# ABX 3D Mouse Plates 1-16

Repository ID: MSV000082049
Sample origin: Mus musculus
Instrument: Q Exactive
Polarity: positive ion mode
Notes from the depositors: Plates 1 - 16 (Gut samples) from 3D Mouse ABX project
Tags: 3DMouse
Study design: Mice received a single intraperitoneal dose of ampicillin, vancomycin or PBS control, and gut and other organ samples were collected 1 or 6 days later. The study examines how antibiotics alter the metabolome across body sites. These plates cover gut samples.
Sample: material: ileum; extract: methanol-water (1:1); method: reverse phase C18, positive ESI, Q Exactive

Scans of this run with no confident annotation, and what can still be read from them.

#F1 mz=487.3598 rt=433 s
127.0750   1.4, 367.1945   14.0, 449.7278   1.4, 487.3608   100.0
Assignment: Composition C25H52NaO7+; not identified further. Another ion of the same compound would help confirm this.

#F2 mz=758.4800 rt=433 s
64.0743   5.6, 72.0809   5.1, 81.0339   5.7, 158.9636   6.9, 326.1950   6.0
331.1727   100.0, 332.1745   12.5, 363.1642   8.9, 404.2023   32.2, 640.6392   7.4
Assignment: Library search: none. Formula: undetermined. Low-mass fragments fit 81.0339 C5H5O+, 72.0809 C4H10N+.

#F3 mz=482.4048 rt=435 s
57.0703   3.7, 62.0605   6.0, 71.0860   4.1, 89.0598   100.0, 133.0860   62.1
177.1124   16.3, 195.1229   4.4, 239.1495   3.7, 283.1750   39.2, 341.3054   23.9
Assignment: Likely formula C25H52O7 ([M+NH4]+, ion C25H56NO7+). Class: Organooxygen compounds.
Possible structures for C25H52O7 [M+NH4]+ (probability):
- CCCCCCCCCCCCCOCCOCCOCCOCCOCCOCCO (27%)
- CCCCCCCCCCCC(C)OCCOCCOCCOCCOCCOCCO (in silico) (8%)
- other (65%)
Fragment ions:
- 283.1750 C12H27O7+ (C13H29N lost)
- 195.1229 C8H19O5+
- 71.0860 C5H11+

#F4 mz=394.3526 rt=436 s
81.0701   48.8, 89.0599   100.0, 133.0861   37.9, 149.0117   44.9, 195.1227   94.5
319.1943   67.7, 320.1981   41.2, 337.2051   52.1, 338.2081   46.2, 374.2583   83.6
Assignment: Composition C21H48NO5+; not identified further. A better scan would help confirm this.

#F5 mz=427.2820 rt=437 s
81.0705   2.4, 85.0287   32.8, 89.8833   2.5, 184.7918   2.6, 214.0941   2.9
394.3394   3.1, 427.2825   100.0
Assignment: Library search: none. Formula: undetermined. Low-mass fragments fit 85.0287 C4H5O2+, 81.0705 C6H9+.

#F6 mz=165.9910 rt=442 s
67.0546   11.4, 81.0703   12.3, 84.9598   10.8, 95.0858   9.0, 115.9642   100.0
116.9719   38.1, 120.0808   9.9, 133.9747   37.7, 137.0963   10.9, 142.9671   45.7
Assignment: Reads as inorganic or metal-containing ion.

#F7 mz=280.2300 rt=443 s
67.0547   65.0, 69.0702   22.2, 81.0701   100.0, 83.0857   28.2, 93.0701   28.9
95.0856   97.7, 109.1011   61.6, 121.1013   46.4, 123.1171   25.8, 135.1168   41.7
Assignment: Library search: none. Formula: undetermined. Low-mass fragments fit 69.0702 C5H9+, 67.0547 C5H7+.

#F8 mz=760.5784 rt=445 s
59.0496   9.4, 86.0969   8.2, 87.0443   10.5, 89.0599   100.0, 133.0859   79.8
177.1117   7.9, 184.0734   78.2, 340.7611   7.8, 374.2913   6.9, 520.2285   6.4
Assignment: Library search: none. Formula: undetermined. Low-mass fragments fit 133.0859 C6H13O3+, 89.0599 C4H9O2+, 87.0443 C4H7O2+, 86.0969 C5H12N+, 59.0496 C3H7O+. Often a marker: 133.0859 (polyethylene glycol unit), 89.0599 (polyethylene glycol unit); isomers are possible.

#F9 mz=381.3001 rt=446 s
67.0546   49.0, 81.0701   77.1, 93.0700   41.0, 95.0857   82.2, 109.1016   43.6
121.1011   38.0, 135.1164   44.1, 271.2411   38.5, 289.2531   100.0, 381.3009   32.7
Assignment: Likely formula C23H40O4 ([M+H]+, ion C23H41O4+). Class: Glycerolipids.
Fragment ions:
- 381.3009 precursor
- 289.2531 C20H33O+ (C3H8O3 lost)
- 271.2411 C20H31+ (C3H10O4 lost)
- 135.1164 C10H15+
- 121.1011 C9H13+
- 109.1016 C8H13+
- 95.0857 C7H11+
- 93.0700 C7H9+
- 81.0701 C6H9+
- 67.0546 C5H7+

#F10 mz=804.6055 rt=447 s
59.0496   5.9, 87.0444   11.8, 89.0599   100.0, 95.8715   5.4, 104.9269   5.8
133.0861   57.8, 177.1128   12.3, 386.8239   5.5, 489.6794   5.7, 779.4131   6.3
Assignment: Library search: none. Formula: undetermined. Low-mass fragments fit 133.0861 C6H13O3+, 89.0599 C4H9O2+, 87.0444 C4H7O2+, 59.0496 C3H7O+. Often a marker: 133.0861 (polyethylene glycol unit), 89.0599 (polyethylene glycol unit); isomers are possible.

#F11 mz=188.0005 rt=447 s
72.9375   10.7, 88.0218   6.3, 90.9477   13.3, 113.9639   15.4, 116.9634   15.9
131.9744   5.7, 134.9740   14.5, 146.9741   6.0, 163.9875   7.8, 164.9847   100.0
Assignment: Reads as inorganic or metal-containing ion.

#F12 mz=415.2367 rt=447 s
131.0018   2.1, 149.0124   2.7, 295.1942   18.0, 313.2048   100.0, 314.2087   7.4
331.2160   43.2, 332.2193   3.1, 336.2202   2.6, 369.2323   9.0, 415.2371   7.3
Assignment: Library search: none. Ranked ion formulas (unconfirmed): C19H35N4O4S+, score 0.47.

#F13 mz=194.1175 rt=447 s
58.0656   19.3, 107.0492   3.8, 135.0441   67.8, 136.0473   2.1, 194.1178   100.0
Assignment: [M]+ of C11H16NO2; best candidate, uncertain: (4-carboxyphenyl)methyl-trimethylazanium, C[N+](C)(C)Cc1ccc(C(=O)O)cc1.
Possible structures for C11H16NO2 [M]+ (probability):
- (4-carboxyphenyl)methyl-trimethylazanium, C[N+](C)(C)Cc1ccc(C(=O)O)cc1 (58%)
- (3-carboxyphenyl)methyl-trimethylazanium, C[N+](C)(C)Cc1cccc(C(=O)O)c1 (6%)
- other (36%)
Fragment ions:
- 194.1178 precursor
- 135.0441 C8H7O2+ (C3H9N lost)
- 107.0492 C7H7O+ (C4H9NO lost)
- 58.0656 C3H8N+ (C8H8O2 lost)

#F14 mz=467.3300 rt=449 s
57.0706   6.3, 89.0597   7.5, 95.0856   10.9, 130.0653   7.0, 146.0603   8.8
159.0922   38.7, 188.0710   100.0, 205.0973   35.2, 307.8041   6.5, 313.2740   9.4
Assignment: Tentatively the lipid FA 18:2 amide of tryptophan (C29H42N2O3, [M+H]+).
Fragment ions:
- 313.2740 C19H37O3+ (C10H6N2 lost)
- 205.0973 C11H13N2O2+
- 188.0710 C11H10NO2+
- 159.0922 C10H11N2+
- 146.0603 C9H8NO+
- 130.0653 C9H8N+
- 95.0856 C7H11+
- 57.0706 C4H9+

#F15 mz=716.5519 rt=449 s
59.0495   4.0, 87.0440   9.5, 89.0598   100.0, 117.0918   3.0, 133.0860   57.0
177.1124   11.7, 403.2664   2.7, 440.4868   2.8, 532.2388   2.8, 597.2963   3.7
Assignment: Likely formula C36H74O12 ([M+NH4]+, ion C36H78NO12+). Class: Organooxygen compounds.
Possible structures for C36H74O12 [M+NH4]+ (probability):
- CCCCCCCCCCCCCCOCCOCCOCCOCCOCCOCCOCCOCCOCCOCCOCCO (46%)
- other (54%)
Fragment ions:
- 177.1124 C8H17O4+
- 133.0860 C6H13O3+
- 89.0598 C4H9O2+
- 87.0440 C4H7O2+

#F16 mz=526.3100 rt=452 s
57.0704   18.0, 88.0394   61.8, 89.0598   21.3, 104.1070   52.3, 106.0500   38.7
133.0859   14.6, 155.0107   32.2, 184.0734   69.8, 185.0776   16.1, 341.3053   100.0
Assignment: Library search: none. Formula: undetermined. Low-mass fragments fit 133.0859 C6H13O3+, 106.0500 C3H8NO3+, 104.1070 C5H14NO+, 89.0598 C4H9O2+, 88.0394 C3H6NO2+, 57.0704 C4H9+. Often a marker: 104.1070 (choline), 89.0598 (polyethylene glycol unit); isomers are possible.

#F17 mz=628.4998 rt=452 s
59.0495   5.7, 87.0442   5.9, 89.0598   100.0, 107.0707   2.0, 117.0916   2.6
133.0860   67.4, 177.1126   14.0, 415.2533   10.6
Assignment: [M+NH4]+ of C32H66O10; a weak lead is CCCCCCCCCCCCCCOCCOCCOCCOCCOCCOCCOCCOCCOCCO or something close to it. Class: Organooxygen compounds.
Possible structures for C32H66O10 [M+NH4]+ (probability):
- CCCCCCCCCCCCCCOCCOCCOCCOCCOCCOCCOCCOCCOCCO (66%)
- other (34%)
Fragment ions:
- 415.2533 C18H39O10+
- 177.1126 C8H17O4+
- 133.0860 C6H13O3+
- 89.0598 C4H9O2+
- 87.0442 C4H7O2+
- 59.0495 C3H7O+

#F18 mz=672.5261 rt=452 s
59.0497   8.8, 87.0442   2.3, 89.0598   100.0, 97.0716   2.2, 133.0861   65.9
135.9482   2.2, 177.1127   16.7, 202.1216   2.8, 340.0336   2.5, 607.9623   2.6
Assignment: [M+NH4]+ of C34H70O11; a weak lead is CCCCCCCCCCCCCCOCCOCCOCCOCCOCCOCCOCCOCCOCCOCCO or something close to it. Class: Organooxygen compounds.
Possible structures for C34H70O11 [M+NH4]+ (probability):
- CCCCCCCCCCCCCCOCCOCCOCCOCCOCCOCCOCCOCCOCCOCCO (54%)
- other (46%)
Fragment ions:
- 177.1127 C8H17O4+
- 133.0861 C6H13O3+
- 89.0598 C4H9O2+
- 59.0497 C3H7O+

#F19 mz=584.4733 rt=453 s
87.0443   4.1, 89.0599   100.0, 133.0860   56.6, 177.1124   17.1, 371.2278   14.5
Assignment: [M+NH4]+ of C30H62O9; a weak lead is CCCCCCCCCCCCCCOCCOCCOCCOCCOCCOCCOCCOCCO or something close to it. Class: Organooxygen compounds.
Possible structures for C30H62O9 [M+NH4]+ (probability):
- CCCCCCCCCCCCCCOCCOCCOCCOCCOCCOCCOCCOCCO (60%)
- other (40%)
Fragment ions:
- 371.2278 C16H35O9+
- 177.1124 C8H17O4+
- 133.0860 C6H13O3+
- 89.0599 C4H9O2+
- 87.0443 C4H7O2+

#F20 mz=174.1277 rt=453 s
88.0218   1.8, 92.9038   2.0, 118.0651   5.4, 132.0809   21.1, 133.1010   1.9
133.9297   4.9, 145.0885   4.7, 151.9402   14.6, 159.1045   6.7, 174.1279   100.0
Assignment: [M+H]+ of C12H15N, probably 2,2,4-Trimethyl-1,2-dihydroquinoline, CC1=CC(C)(C)Nc2ccccc21. Class: Quinolines and derivatives.
Possible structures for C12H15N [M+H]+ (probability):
- 2,2,4-Trimethyl-1,2-dihydroquinoline, CC1=CC(C)(C)Nc2ccccc21 (80%)
- other (20%)
Fragment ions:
- 174.1279 precursor
- 159.1045 C11H13N+•
- 145.0885 C10H11N+•
- 133.1010 C10H13+ (C2H3N lost)
- 132.0809 C9H10N+ (C3H6 lost)
- 118.0651 C8H8N+ (C4H8 lost)

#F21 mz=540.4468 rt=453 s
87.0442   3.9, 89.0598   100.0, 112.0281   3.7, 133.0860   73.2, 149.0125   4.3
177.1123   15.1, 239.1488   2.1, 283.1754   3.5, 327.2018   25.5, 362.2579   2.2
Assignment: [M+NH4]+ of C28H58O8; a weak lead is CCCCCCCCCCCCCCOCCOCCOCCOCCOCCOCCOCCO or something close to it. Class: Organooxygen compounds.
Possible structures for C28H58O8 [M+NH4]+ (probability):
- CCCCCCCCCCCCCCOCCOCCOCCOCCOCCOCCOCCO (60%)
- other (40%)
Fragment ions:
- 327.2018 C14H31O8+

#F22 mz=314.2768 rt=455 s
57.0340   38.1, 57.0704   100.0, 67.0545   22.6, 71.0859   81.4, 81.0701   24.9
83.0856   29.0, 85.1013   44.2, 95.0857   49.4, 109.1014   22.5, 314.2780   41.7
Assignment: Likely formula C19H36O3 ([M+H]+, ion C19H37O3+). What was isolated is the M+1 isotope of that ion.

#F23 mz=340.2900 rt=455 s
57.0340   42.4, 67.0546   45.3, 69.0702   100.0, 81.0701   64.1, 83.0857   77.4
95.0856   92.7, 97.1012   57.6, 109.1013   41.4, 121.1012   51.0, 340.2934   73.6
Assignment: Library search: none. Formula: undetermined. Low-mass fragments fit 121.1012 C9H13+, 109.1013 C8H13+, 97.1012 C7H13+, 95.0856 C7H11+, 83.0857 C6H11+, 81.0701 C6H9+, 69.0702 C5H9+, 67.0546 C5H7+, 57.0340 C3H5O+.

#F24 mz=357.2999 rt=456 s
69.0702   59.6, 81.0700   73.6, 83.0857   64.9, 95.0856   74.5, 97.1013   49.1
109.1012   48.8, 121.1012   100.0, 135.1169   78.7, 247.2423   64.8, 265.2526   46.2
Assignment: Tentatively the lipid MG 18:1 (C21H40O4, [M+H]+).
Fragment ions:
- 265.2526 C18H33O+ (C3H8O3 lost)
- 247.2423 C18H31+ (C3H10O4 lost)
- 135.1169 C10H15+
- 121.1012 C9H13+
- 109.1012 C8H13+
- 97.1013 C7H13+
- 95.0856 C7H11+
- 83.0857 C6H11+
- 81.0700 C6H9+
- 69.0702 C5H9+

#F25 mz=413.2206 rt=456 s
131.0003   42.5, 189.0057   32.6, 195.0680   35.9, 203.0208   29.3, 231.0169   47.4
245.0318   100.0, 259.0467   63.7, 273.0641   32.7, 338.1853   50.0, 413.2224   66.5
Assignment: Reads as calcium adduct ion (CaC18H35N3O5+).

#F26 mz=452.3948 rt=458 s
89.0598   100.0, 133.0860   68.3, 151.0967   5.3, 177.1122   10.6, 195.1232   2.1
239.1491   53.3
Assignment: [M+NH4]+ of C24H50O6; probably CCCCCCCCCCCCCCOCCOCCOCCOCCOCCO or a near isomer. Class: Organooxygen compounds.
Possible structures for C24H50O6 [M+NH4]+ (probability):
- CCCCCCCCCCCCCCOCCOCCOCCOCCOCCO (75%)
- other (25%)
Fragment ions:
- 239.1491 C10H23O6+
- 151.0967 C6H15O4+

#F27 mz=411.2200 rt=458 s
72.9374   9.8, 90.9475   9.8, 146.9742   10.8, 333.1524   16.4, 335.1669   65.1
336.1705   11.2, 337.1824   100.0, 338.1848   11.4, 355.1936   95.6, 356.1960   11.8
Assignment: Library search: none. Ranked ion formulas (unconfirmed): C22H35O5S+, score 0.44.

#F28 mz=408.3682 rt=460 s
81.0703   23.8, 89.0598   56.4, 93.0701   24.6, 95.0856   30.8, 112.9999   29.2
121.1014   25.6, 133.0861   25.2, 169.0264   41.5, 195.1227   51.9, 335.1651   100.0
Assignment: Composition C22H50NO5+; not identified further. Class: Organooxygen compounds. A better scan would help confirm this.
Fragment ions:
- 195.1227 C8H19O5+
- 121.1014 C9H13+
- 95.0856 C7H11+
- 93.0701 C7H9+
- 81.0703 C6H9+

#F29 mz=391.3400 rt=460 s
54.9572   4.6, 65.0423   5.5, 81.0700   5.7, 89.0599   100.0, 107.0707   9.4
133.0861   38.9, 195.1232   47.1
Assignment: [M+H]+ of C22H46O5; probably 2-[2-[2-(2-tetradecoxyethoxy)ethoxy]ethoxy]ethanol, CCCCCCCCCCCCCCOCCOCCOCCOCCO or a near isomer. Class: Organooxygen compounds.
Possible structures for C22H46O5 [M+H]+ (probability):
- 2-[2-[2-(2-tetradecoxyethoxy)ethoxy]ethoxy]ethanol, CCCCCCCCCCCCCCOCCOCCOCCOCCO (72%)
- other (28%)
Fragment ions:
- 195.1232 C8H19O5+ (C14H28 lost)
- 107.0707 C4H11O3+
- 81.0700 C6H9+

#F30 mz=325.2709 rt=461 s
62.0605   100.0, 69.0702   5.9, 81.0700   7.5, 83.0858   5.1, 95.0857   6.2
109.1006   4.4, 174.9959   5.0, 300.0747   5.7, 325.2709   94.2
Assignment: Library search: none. Formula: undetermined. Low-mass fragments fit 95.0857 C7H11+, 83.0858 C6H11+, 81.0700 C6H9+, 69.0702 C5H9+, 62.0605 C2H8NO+.

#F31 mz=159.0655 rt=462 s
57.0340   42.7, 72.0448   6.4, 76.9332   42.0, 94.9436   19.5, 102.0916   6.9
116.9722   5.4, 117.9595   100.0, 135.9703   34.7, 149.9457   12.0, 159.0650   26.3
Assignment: Best ion formula, uncertain: C7H11O4+. A better scan would help confirm this.

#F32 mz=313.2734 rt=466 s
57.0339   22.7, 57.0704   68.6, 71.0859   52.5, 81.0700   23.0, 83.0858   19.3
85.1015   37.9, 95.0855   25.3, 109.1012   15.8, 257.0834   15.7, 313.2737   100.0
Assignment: Probably MG 16:0, C19H38O4, as [M+H-H2O]+.
Fragment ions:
- 313.2737 precursor
- 109.1012 C8H13+
- 95.0855 C7H11+
- 85.1015 C6H13+
- 83.0858 C6H11+
- 81.0700 C6H9+
- 71.0859 C5H11+
- 57.0704 C4H9+
- 57.0339 C3H5O+

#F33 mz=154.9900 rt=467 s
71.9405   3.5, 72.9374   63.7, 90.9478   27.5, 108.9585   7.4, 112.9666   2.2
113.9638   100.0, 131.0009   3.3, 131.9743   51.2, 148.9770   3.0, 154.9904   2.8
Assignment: Reads as inorganic or metal-containing ion.

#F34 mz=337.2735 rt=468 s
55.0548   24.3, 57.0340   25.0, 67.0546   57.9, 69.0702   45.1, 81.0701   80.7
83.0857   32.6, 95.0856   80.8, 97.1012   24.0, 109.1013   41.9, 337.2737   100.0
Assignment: Tentatively the lipid MG 18:2 (C21H38O4, [M+H-H2O]+).
Fragment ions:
- 337.2737 precursor
- 109.1013 C8H13+
- 97.1012 C7H13+
- 95.0856 C7H11+
- 83.0857 C6H11+
- 81.0701 C6H9+
- 69.0702 C5H9+
- 67.0546 C5H7+
- 57.0340 C3H5O+
- 55.0548 C4H7+
